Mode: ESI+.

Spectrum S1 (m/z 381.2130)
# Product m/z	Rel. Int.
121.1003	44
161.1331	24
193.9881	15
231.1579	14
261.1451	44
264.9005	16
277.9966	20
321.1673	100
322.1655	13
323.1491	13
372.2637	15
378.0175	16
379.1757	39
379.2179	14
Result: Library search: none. No formula scored well. By mass alone: 161.1331 C12H17+, 121.1003 C9H13+. Retention time: 284 s.

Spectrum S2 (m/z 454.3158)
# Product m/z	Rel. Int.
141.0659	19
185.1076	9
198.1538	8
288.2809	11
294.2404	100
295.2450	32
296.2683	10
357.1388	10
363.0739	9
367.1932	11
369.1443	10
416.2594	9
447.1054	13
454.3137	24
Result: Best ion formula, uncertain: C25H44NO6+. Estimated probability 0.68. Retention time: 322 s.
Assigned peaks: 288.2809 C21H36+• | 294.2404 C18H32NO2+ | 454.3137 C25H44NO6+ (precursor)

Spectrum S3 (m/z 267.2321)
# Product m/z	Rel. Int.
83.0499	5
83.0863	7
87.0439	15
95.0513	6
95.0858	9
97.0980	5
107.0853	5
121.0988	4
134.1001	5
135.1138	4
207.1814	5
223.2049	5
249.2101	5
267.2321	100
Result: C17H31O2+; most likely C17H30O2 as [M+H]+. No structure assigned. Retention time: 361 s.

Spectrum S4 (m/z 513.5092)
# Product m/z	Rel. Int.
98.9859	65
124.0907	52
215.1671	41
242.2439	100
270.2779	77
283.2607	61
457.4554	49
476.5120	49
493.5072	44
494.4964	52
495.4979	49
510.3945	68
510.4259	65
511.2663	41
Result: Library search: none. No formula scored well. Mass differences fit H2O to 495.4979. Retention time: 572 s.

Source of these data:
Organism or sample type: Homo sapiens
Acquired on: maXis
Study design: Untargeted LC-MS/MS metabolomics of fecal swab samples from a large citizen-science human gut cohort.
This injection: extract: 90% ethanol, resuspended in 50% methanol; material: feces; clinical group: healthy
Data set: AmericanGut3K dataset
MassIVE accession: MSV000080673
